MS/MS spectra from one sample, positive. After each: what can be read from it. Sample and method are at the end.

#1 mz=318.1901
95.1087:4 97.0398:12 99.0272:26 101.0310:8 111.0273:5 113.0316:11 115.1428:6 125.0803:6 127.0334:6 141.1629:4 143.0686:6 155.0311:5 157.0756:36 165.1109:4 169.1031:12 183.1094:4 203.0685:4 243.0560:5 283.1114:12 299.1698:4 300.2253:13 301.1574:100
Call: Composition C15H28NO6+; not identified further. This scan alone may not settle the call. Some main peaks are unassigned, so the spectrum may be mixed. tR 15.2 min.

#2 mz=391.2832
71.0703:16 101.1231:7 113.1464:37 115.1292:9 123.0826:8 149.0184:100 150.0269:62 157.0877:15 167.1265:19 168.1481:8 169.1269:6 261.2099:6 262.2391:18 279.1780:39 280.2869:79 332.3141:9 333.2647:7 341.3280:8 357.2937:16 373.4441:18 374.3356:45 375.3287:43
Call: Best ion formula, uncertain: C24H39O4+. Some main peaks are unassigned, so the spectrum may be mixed. tR 14.8 min.

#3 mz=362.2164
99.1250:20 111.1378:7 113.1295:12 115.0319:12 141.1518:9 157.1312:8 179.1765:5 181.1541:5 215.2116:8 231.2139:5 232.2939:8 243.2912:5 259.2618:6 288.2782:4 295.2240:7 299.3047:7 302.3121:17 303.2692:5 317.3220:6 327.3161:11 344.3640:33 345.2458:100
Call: Composition C17H32NO7+; not identified further. This scan alone may not settle the call. Some main peaks are unassigned, so the spectrum may be mixed. tR 16.1 min.

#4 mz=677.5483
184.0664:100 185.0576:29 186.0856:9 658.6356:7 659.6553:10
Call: Best ion formula, uncertain: C37H76N2O6P+. The selected precursor is its M+2 isotope peak. tR 16.0 min.

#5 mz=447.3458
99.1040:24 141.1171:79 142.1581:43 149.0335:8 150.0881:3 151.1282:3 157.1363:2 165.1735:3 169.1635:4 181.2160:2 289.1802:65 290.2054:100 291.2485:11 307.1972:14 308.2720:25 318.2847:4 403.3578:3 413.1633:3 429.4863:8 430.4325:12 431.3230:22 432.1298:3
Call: Best ion formula, uncertain: C28H47O4+. Some main peaks are unassigned, so the spectrum may be mixed. tR 16.0 min.

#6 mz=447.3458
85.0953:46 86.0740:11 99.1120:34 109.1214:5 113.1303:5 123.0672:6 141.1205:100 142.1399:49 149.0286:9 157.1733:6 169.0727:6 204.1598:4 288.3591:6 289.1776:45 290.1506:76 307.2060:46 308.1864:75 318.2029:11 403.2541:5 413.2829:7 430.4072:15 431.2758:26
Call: Best ion formula, uncertain: C28H47O4+. Some main peaks are unassigned, so the spectrum may be mixed. tR 15.1 min.

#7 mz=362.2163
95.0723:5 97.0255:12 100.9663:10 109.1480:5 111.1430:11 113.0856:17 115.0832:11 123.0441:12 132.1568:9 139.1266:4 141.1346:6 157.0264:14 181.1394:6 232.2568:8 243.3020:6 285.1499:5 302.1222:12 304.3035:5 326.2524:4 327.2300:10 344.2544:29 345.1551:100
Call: Composition C17H32NO7+; not identified further. This scan alone may not settle the call. Some main peaks are unassigned, so the spectrum may be mixed. tR 15.5 min.

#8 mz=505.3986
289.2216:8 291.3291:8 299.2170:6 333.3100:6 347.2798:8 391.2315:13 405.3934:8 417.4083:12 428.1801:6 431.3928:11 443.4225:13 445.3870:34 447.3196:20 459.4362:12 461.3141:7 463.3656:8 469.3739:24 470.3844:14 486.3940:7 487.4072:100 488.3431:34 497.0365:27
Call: Best ion formula, uncertain: C30H53N2O4+. This scan alone may not settle the call. tR 16.1 min.

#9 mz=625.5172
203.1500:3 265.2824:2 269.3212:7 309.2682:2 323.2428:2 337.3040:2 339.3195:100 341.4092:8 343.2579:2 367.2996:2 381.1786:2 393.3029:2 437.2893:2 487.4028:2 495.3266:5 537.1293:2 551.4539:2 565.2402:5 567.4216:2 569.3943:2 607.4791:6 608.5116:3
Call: Best ion formula, uncertain: C41H69O4+. Some main peaks are unassigned, so the spectrum may be mixed. tR 15.7 min.

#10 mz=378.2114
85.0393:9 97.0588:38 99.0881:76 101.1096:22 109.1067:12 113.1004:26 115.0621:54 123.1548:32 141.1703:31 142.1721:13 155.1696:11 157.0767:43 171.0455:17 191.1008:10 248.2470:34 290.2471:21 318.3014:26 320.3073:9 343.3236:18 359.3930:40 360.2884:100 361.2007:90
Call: Best ion formula, uncertain: C17H32NO8+. This scan alone may not settle the call. Some main peaks are unassigned, so the spectrum may be mixed. tR 16.2 min.

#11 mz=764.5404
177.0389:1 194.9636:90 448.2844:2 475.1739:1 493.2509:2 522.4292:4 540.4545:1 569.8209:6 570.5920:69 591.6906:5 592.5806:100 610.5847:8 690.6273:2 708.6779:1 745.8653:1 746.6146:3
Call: Best ion formula, uncertain: C40H79NO10P+. This scan alone may not settle the call. tR 16.2 min.

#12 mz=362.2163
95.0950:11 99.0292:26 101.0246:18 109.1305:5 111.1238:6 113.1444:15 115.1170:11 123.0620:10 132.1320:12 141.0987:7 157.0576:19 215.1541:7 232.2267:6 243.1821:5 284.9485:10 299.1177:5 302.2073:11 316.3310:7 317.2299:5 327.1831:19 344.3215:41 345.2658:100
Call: Composition C17H32NO7+; not identified further. This scan alone may not settle the call. tR 15.0 min.

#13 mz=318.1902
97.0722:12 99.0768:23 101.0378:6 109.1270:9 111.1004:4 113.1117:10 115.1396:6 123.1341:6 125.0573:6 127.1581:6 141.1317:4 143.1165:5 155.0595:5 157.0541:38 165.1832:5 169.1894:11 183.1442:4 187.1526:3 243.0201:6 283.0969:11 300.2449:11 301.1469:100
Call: Composition C15H28NO6+; not identified further. This scan alone may not settle the call. Some main peaks are unassigned, so the spectrum may be mixed. tR 15.7 min.

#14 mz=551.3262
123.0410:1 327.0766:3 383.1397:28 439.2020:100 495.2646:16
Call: [M+H]+ of C34H47O4P; best candidate, uncertain: bis(2,4-ditert-butylphenyl) phenyl phosphate, CC(C)(C)c1ccc(OP(=O)(Oc2ccccc2)Oc2ccc(C(C)(C)C)cc2C(C)(C)C)c(C(C)(C)C)c1. tR 15.3 min.
Structure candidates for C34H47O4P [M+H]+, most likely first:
bis(2,4-ditert-butylphenyl) phenyl phosphate, CC(C)(C)c1ccc(OP(=O)(Oc2ccccc2)Oc2ccc(C(C)(C)C)cc2C(C)(C)C)c(C(C)(C)C)c1: 55%
something else: 45%
Assigned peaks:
383.1397 C22H24O4P+
439.2020 C26H32O4P+
495.2646 C30H40O4P+ (C4H8 lost)

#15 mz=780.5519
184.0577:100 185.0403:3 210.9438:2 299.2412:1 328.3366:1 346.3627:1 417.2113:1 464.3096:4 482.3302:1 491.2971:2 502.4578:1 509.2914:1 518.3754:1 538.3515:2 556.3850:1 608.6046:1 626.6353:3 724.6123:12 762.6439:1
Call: Best ion formula, uncertain: C44H79NO8P+. This scan alone may not settle the call. tR 16.1 min.

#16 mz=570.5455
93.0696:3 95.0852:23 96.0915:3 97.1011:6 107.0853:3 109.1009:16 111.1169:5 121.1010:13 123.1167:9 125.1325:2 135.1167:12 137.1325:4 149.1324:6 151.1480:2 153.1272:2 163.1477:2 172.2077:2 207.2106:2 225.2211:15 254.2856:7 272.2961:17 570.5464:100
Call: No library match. No confident formula. Fragments with one fitting formula: 163.1477 C12H19+, 153.1272 C10H17O+, 151.1480 C11H19+, 149.1324 C11H17+, 137.1325 C10H17+, 135.1167 C10H15+, 125.1325 C9H17+, 123.1167 C9H15+, 121.1010 C9H13+, 111.1169 C8H15+, 109.1009 C8H13+, 107.0853 C8H11+, 97.1011 C7H13+, 95.0852 C7H11+, 93.0696 C7H9+. tR 16.2 min.

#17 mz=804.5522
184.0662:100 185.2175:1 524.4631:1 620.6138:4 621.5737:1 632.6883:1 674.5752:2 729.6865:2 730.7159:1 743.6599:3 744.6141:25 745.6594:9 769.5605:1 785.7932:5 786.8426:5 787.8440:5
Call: Best ion formula, uncertain: C46H79NO8P+. tR 16.1 min.

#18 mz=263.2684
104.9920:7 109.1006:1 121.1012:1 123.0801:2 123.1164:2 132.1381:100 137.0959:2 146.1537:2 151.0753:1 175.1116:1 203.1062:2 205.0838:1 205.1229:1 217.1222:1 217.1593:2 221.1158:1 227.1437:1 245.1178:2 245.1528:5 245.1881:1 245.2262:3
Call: Best ion formula, uncertain: C14H35N2O2+. tR 15.8 min.
Assigned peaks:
132.1381 C7H18NO+

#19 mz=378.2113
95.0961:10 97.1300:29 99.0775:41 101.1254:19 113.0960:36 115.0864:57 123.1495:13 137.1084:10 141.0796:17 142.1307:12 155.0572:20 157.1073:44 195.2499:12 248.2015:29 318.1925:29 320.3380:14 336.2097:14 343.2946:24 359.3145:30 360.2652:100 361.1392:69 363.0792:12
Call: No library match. No confident formula. Fragments with one fitting formula: 115.0864 C5H11N2O+, 113.0960 C7H13O+. tR 15.2 min.

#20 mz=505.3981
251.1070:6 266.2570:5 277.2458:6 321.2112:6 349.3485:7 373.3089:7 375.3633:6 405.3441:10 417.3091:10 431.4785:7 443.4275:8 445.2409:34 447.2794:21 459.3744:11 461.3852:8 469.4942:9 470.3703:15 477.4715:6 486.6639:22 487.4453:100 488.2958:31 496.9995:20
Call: Best ion formula, uncertain: C30H53N2O4+. This scan alone may not settle the call. Some main peaks are unassigned, so the spectrum may be mixed. tR 15.2 min.

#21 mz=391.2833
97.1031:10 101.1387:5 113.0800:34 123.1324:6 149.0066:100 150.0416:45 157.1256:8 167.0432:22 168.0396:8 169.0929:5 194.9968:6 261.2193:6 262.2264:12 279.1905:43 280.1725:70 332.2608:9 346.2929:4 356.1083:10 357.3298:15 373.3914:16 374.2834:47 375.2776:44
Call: Best ion formula, uncertain: C24H39O4+. This scan alone may not settle the call. Some main peaks are unassigned, so the spectrum may be mixed. tR 15.4 min.

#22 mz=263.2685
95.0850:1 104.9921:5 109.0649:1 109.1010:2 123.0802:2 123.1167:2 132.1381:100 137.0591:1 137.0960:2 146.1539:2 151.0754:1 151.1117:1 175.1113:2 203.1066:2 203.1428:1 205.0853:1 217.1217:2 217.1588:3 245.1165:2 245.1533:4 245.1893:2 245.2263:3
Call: Best ion formula, uncertain: C14H35N2O2+. tR 15.0 min.
Assigned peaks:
132.1381 C7H18NO+

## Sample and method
Acquired on: LTQ Velos ETD
Run type: pooled QC
Method: LC-MS/MS lipidomics positive mode
Project: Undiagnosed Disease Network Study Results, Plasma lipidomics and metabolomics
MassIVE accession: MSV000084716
